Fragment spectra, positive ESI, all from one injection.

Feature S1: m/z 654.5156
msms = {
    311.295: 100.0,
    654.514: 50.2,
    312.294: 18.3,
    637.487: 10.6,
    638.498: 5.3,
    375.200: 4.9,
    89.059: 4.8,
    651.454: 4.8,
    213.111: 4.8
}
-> Best ion formula, uncertain: C34H72NO10+. This ion alone may not settle the call. Elutes at 475 s.
Fragment ions: 311.295: C20H39O2+ | 637.487: C34H69O10+ | 654.514: C34H72NO10+ (precursor)

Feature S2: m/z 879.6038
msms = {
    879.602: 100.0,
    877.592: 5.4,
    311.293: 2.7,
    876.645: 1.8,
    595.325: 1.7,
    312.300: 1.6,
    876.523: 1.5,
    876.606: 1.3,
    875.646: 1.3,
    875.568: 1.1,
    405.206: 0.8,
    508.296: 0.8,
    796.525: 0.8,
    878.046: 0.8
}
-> Best ion formula, uncertain: C44H88NaO15+. This ion alone may not settle the call. Elutes at 470 s.

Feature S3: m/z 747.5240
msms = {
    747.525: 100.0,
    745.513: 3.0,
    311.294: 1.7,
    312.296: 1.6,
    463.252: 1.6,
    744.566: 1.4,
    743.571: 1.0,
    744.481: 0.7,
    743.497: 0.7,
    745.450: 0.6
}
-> Best ion formula, uncertain: C38H76NaO12+. This scan alone may not settle the call. Elutes at 472 s.

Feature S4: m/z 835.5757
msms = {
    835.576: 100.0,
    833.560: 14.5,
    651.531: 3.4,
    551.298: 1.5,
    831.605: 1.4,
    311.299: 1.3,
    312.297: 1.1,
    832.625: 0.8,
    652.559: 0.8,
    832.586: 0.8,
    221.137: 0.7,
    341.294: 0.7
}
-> Best ion formula, uncertain: C42H84NaO14+. This ion alone may not settle the call. Elutes at 469 s.

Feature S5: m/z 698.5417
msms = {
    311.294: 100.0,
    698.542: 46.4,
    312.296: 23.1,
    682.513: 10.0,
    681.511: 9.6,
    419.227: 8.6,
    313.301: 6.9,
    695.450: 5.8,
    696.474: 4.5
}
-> Best ion formula, uncertain: C36H76NO11+. This ion alone may not settle the call. Elutes at 474 s.
Fragment ions: 311.294: C20H39O2+ | 681.511: C36H73O11+ | 698.542: C36H76NO11+ (precursor)

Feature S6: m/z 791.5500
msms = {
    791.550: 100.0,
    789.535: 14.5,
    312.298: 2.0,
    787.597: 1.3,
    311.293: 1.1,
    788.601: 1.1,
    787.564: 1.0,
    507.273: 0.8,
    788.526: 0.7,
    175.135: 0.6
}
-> Ion formula C40H80NaO13+; adduct and structure open. This ion alone may not settle the call. Elutes at 473 s.

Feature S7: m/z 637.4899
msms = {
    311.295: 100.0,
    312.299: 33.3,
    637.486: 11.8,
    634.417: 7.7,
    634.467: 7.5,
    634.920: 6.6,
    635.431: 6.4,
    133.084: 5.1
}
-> Likely formula C34H68O10 ([M+H]+, ion C34H69O10+). Elutes at 475 s.
Fragment ions: 311.295: C20H39O2+ | 637.486: C34H69O10+ (precursor)
Structure candidates for C34H68O10 [M+H]+, most likely first: CCCCCCCCCCCCCCCCCC(=O)OCCOCCOCCOCCOCCOCCOCCOCCO, p=0.51 | none of these, p=0.49

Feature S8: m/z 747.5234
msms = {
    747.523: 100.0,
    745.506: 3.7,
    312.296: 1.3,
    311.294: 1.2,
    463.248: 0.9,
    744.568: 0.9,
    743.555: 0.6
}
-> Best ion formula, uncertain: C38H76NaO12+. This scan alone may not settle the call. Elutes at 473 s.

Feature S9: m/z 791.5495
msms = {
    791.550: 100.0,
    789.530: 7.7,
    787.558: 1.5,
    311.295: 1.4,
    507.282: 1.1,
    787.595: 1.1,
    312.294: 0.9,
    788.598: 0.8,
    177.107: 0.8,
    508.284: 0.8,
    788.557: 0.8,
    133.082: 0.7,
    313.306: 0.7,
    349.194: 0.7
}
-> Ion formula C40H80NaO13+; adduct and structure open. This ion alone may not settle the call. Elutes at 470 s.

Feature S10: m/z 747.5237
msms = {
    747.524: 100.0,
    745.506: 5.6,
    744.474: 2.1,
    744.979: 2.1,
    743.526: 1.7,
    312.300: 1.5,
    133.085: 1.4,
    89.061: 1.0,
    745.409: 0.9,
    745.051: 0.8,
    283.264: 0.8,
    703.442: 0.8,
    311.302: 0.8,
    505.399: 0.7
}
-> Best ion formula, uncertain: C38H76NaO12+. This scan alone may not settle the call. Elutes at 471 s.

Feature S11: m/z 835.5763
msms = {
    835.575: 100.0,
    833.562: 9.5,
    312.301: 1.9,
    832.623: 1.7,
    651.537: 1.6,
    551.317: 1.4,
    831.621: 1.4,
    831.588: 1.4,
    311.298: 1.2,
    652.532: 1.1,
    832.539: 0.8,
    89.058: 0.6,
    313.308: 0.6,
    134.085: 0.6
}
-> Best ion formula, uncertain: C42H84NaO14+. This ion alone may not settle the call. Elutes at 471 s.

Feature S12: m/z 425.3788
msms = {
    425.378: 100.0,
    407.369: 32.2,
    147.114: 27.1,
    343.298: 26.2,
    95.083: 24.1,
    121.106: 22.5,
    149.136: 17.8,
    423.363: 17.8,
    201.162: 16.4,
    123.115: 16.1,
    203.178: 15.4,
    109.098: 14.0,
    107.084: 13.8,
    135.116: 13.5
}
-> Ion formula C30H49O+; adduct and structure open. Elutes at 472 s.

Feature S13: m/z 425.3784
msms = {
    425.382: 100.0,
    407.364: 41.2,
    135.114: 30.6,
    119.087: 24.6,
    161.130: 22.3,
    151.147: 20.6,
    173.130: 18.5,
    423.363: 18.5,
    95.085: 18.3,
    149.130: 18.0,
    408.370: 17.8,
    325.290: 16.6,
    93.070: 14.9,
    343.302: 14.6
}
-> Low-mass fragments fit 95.085 C7H11+, 93.070 C7H9+. Elutes at 473 s.

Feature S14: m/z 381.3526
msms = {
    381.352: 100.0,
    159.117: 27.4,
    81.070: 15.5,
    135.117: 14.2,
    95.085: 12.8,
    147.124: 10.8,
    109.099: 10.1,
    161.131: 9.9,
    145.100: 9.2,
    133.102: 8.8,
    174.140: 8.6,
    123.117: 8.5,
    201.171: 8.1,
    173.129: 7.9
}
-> Best ion formula, uncertain: C28H45+. Elutes at 478 s.

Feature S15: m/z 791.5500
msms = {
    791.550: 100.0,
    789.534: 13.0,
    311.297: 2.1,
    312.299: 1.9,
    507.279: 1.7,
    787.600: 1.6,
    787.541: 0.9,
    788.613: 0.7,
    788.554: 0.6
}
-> Ion formula C40H80NaO13+; adduct and structure open. This ion alone may not settle the call. Elutes at 472 s.
